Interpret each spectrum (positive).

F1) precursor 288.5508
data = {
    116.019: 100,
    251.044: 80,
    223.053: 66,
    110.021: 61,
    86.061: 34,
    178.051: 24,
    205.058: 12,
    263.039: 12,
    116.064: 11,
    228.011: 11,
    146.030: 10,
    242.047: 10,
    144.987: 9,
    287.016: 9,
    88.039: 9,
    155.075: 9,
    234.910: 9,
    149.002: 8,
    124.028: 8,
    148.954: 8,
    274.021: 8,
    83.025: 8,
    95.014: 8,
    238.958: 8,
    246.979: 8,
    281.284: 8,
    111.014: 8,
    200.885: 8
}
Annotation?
Fragments with one fitting formula: 88.039 C3H6NO2+, 86.061 C4H8NO+, 83.025 C3H3N2O+. tR 219 s.

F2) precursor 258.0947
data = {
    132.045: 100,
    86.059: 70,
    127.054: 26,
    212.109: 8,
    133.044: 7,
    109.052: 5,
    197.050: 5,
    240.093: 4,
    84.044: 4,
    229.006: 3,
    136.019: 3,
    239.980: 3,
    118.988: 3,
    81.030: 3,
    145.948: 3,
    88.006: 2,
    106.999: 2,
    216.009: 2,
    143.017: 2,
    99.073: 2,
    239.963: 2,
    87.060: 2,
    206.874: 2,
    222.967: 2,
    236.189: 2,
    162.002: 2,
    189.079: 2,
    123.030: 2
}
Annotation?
Fragments with one fitting formula: 127.054 C10H7+, 86.059 C4H8NO+. tR 230 s.

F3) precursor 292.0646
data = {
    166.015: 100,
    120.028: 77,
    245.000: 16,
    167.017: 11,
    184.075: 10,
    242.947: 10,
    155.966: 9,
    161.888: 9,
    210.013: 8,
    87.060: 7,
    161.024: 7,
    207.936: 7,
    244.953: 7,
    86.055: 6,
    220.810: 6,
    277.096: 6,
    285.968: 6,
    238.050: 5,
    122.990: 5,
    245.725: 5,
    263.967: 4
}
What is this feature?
Candidate ion formulas, none certain: C14H14NO4S+, score 0.38. tR 235 s.

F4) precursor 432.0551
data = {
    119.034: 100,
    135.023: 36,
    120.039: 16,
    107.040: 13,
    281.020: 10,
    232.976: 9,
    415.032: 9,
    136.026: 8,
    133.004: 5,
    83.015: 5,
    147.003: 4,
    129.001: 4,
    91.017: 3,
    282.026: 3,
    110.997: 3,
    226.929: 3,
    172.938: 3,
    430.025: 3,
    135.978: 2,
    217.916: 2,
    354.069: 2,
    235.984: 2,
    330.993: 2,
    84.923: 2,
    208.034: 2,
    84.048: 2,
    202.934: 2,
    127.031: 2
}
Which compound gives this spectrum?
Candidate ion formulas, none certain: C11H18N3O13S+, score 0.17. tR 242 s.

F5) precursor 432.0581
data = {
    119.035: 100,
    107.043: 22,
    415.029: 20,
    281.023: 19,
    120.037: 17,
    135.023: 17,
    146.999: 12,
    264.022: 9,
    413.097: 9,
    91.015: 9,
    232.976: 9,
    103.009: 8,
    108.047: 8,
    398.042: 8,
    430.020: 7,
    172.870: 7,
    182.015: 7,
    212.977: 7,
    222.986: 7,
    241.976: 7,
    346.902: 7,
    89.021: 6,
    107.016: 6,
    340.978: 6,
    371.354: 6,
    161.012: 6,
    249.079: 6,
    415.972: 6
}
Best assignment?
Precursor loses NH3 to 415.029. Fragments with one fitting formula: 89.021 C3H5O3+. tR 243 s.

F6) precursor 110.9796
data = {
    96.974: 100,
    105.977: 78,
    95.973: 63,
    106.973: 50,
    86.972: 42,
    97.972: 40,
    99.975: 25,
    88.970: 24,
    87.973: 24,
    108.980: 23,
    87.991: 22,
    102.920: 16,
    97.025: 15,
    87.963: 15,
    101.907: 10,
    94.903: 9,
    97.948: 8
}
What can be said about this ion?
Likely inorganic or metal-containing ion. Confidence 0.80. tR 292 s.

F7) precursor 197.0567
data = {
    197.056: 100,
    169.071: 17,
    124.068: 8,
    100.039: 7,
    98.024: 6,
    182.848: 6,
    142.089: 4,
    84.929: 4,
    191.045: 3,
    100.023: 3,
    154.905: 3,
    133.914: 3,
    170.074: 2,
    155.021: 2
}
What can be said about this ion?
Fragments with one fitting formula: 100.039 C4H6NO2+, 98.024 C4H4NO2+. tR 294 s.

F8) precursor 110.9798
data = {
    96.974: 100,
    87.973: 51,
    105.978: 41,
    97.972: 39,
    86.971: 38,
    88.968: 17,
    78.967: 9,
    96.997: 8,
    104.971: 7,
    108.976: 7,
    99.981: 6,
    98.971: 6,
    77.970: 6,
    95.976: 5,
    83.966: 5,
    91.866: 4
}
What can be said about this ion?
Likely inorganic or metal-containing ion. Confidence 0.80. tR 295 s.

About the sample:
Organism listed for the study: Escherichia coli
Mass spectrometer: maXis 4G
Material: culture supernatant
Extract: solid-phase extraction, methanol eluate
Medium: tryptic soy broth
Study: AMG Bloom Attack
Accession: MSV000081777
